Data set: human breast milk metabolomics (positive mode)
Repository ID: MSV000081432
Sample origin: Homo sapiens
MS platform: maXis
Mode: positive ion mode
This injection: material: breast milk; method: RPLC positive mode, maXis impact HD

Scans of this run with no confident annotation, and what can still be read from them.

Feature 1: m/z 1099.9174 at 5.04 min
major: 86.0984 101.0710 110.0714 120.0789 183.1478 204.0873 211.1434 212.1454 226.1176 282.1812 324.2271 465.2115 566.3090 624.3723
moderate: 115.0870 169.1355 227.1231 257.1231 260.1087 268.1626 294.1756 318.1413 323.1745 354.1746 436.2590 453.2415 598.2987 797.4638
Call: Low-mass fragments fit 169.1355 C9H17N2O+, 115.0870 C5H11N2O+, 101.0710 C4H9N2O+.

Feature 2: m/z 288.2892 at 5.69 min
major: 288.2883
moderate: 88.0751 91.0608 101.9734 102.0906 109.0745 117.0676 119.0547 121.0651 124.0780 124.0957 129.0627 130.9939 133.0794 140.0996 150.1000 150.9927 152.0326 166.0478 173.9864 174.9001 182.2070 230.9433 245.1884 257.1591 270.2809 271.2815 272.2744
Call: Peaks explained: 270.2809 C17H36NO+, 102.0906 C5H12NO+, 88.0751 C4H10NO+. Best ion formula, uncertain: C17H38NO2+.

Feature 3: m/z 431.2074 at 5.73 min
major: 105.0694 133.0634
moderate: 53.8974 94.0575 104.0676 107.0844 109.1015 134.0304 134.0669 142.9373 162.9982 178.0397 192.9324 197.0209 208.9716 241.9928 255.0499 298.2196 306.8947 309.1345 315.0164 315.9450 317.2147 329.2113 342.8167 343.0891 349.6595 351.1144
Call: Main product ions: 329.2113 C21H29O3+, 309.1345 C16H21O6+, 133.0634 C9H9O+, 109.1015 C8H13+, 107.0844 C8H11+, 105.0694 C8H9+. Best ion formula, uncertain: C24H31O7+. Confidence 0.72.

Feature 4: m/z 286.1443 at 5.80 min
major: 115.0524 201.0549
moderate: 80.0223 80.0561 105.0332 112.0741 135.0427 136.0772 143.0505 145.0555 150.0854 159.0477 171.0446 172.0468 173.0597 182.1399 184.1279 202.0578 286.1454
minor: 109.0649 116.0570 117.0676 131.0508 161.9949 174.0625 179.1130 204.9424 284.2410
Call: The ion is C17H20NO3+. Class: Benzodioxoles. This scan alone may not settle the call. Confidence 0.98.

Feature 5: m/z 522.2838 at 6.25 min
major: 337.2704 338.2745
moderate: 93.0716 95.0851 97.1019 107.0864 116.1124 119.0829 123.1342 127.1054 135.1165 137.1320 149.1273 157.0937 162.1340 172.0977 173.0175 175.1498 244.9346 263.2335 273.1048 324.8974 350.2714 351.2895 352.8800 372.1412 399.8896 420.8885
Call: Fragment formulas: 350.2714 C21H36NO3+, 97.1019 C7H13+, 93.0716 C7H9+. Best ion formula, uncertain: C24H45NO9P+.

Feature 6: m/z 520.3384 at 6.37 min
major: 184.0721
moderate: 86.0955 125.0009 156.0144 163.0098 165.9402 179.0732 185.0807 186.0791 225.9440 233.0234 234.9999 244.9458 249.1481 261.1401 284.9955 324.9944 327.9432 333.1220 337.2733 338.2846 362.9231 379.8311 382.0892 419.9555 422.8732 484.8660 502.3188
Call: Likely formula C26H50NO7P ([M+H]+, ion C26H51NO7P+). This scan alone may not settle the call. Confidence 0.81.

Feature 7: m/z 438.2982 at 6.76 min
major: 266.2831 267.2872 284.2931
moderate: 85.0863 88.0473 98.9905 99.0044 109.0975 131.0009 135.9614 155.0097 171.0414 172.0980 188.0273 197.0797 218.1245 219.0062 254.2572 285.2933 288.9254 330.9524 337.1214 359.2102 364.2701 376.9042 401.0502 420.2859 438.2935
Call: Main product ions: 420.2859 C21H43NO5P+, 284.2931 C18H38NO+, 266.2831 C18H36N+. A weak lead: LPE O-16:1, C21H44NO6P, [M+H]+. Confidence 0.59.

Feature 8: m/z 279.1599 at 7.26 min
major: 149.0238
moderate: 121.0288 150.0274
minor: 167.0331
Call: [M+H]+ of C16H22O4; a weak lead is Dibutyl phthalate, CCCCOC(=O)c1ccccc1C(=O)OCCCC or something close to it. Class: Benzene and substituted derivatives. Confidence 0.52.
Possible structures for C16H22O4 [M+H]+ (probability): Dibutyl phthalate, CCCCOC(=O)c1ccccc1C(=O)OCCCC 0.52; Diisobutyl phthalate, CC(C)COC(=O)c1ccccc1C(=O)OCC(C)C 0.15; MEHP, CCCCC(CC)COC(=O)c1ccccc1C(=O)O 0.03; something else 0.30

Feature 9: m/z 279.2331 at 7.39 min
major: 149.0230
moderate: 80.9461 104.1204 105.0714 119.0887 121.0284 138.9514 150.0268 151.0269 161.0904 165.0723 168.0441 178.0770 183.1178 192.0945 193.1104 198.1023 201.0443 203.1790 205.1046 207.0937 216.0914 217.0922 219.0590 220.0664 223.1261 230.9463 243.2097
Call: Best ion formula, uncertain: C18H31O2+. This scan alone may not settle the call. Much of the strong signal is not assigned to this ion.

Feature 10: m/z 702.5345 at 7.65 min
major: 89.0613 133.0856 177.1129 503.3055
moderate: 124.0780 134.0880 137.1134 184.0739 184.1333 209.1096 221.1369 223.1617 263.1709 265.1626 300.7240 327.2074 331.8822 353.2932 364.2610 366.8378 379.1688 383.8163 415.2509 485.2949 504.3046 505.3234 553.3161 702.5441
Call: Best ion formula, uncertain: C35H76NO12+. This scan alone may not settle the call. Confidence 0.72.
Possible structures for C35H72O12 [M+NH4]+ (probability): CCCCCCCCCCCCCOCCOCCOCCOCCOCCOCCOCCOCCOCCOCCOCCO 0.22; CC(C)CCCCCCCCCCOCCOCCOCCOCCOCCOCCOCCOCCOCCOCCOCCO 0.04; something else 0.74

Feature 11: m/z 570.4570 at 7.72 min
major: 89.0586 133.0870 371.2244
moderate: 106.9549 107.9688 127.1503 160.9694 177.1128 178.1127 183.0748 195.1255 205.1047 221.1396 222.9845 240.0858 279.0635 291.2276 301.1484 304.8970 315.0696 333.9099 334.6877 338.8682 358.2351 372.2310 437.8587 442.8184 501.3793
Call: Likely formula C29H60O9 ([M+NH4]+, ion C29H64NO9+). Class: Organooxygen compounds. This scan alone may not settle the call. Confidence 0.82.
Possible structures for C29H60O9 [M+NH4]+ (probability): CCCCCCCCCCCC(C)OCCOCCOCCOCCOCCOCCOCCOCCO 0.22; CCCCCCCCCCCCCOCCOCCOCCOCCOCCOCCOCCOCCO 0.15; something else 0.63

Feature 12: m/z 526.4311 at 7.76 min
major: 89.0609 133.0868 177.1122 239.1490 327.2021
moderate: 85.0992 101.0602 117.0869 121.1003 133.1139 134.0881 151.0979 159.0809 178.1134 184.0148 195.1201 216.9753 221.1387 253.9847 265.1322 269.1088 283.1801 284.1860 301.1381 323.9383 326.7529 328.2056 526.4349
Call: Likely formula C27H56O8 ([M+NH4]+, ion C27H60NO8+). Class: Organooxygen compounds. This scan alone may not settle the call. Confidence 0.88.
Possible structures for C27H56O8 [M+NH4]+ (probability): CCCCCCCCCCCCCOCCOCCOCCOCCOCCOCCOCCO 0.14; CCCCCCCCCCCC(C)OCCOCCOCCOCCOCCOCCOCCO (in silico) 0.08; something else 0.78

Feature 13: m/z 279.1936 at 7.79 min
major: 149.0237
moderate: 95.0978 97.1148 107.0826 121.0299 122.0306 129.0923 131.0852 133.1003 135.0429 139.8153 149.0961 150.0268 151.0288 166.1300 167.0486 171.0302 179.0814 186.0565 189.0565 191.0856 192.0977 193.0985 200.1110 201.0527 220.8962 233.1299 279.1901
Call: Candidate ion formulas, none certain: C17H27O3+ 0.15.

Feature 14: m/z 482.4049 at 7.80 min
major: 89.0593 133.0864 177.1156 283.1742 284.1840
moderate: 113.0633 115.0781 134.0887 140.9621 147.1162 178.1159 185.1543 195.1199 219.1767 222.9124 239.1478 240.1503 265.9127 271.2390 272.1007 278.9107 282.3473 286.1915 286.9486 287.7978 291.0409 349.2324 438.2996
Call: Best ion formula, uncertain: C25H56NO7+. This spectrum alone may not be enough to confirm it. Confidence 0.68.

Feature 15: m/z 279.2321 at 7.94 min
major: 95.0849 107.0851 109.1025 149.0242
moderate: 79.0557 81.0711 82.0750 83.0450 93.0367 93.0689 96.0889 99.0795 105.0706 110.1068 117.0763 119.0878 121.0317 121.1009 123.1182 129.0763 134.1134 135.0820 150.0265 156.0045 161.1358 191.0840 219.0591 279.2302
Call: Assigned ions: 109.1025 C8H13+, 107.0851 C8H11+, 95.0849 C7H11+, 81.0711 C6H9+. The ion is C18H31O2+. Confidence 0.95.

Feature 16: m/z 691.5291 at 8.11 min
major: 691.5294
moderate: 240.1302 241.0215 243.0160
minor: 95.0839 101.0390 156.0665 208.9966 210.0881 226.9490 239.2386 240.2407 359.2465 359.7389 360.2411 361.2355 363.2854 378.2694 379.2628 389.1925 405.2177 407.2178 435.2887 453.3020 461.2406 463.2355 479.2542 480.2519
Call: Low-mass fragments fit 101.0390 C8H5+.

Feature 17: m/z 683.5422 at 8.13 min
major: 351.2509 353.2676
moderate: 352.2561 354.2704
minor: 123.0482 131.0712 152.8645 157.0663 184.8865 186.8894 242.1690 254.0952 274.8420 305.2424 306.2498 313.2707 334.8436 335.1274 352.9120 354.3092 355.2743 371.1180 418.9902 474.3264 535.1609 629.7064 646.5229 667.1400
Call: Best ion formula, uncertain: C38H76NaO8+. This scan alone may not settle the call. Confidence 0.89.

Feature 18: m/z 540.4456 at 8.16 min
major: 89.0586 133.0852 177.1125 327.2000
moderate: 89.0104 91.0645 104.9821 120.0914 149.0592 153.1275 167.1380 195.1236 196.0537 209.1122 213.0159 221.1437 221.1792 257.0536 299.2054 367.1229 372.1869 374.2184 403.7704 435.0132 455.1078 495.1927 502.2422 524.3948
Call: Main product ions: 327.2000 C14H31O8+, 195.1236 C8H19O5+. Best ion formula, uncertain: C28H62NO8+. Confidence 0.56.
Possible structures for C28H58O8 [M+NH4]+ (probability): CCCCCCCCCCCCCCOCCOCCOCCOCCOCCOCCOCCO 0.44; something else 0.56

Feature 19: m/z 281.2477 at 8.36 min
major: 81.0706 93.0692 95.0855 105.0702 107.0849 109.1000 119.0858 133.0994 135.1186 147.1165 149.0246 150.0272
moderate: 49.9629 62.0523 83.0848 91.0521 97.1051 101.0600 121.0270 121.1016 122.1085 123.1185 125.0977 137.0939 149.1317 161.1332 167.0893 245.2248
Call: The ion is C18H33O2+. Confidence 0.97.
